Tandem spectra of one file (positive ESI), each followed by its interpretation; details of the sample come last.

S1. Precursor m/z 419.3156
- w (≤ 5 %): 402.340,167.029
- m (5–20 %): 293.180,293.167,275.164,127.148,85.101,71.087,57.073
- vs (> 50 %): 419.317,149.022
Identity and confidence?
Likely formula C26H42O4 ([M+H]+, ion C26H43O4+). Class: Benzene and substituted derivatives. A better scan would help confirm this. Retention time: 16.2 min.
Assigned peaks: 419.317 = C26H43O4+ (precursor); 275.164 = C17H23O3+; 149.022 = C8H5O3+; 127.148 = C9H19+; 85.101 = C6H13+
Chance of each structure for C26H42O4 [M+H]+: Diisononyl phthalate, CC(C)CCCCCCOC(=O)c1ccccc1C(=O)OCCCCCCC(C)C 25%; Dinonyl phthalate, CCCCCCCCCOC(=O)c1ccccc1C(=O)OCCCCCCCCC 6%; bis(4,5-dimethylheptyl) benzene-1,2-dicarboxylate, CCC(C)C(C)CCCOC(=O)c1ccccc1C(=O)OCCCC(C)C(C)CC 5%; Octyl decyl phthalate, CCCCCCCCCCOC(=O)c1ccccc1C(=O)OCCCCCCCC 4%; bis(5-ethylheptyl) benzene-1,2-dicarboxylate, CCC(CC)CCCCOC(=O)c1ccccc1C(=O)OCCCCC(CC)CC 4%; none of these 56%

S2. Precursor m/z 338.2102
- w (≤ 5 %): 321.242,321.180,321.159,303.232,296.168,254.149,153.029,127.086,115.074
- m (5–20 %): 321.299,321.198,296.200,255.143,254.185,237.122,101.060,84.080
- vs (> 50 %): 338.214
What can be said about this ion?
Small ions: 101.060 C5H9O2+, 84.080 C5H10N+. Commonly read as 84.080 (lysine or pipecolate immonium), though other structures fit. Formula: undetermined. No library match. Retention time: 17.8 min.

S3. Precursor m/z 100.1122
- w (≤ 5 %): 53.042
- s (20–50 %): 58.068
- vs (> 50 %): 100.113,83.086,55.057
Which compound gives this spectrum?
Composition C6H14N+; not identified further. A better scan would help confirm this. Retention time: 17.9 min.

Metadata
Organism: Homo sapiens
This injection: material: plasma
Title: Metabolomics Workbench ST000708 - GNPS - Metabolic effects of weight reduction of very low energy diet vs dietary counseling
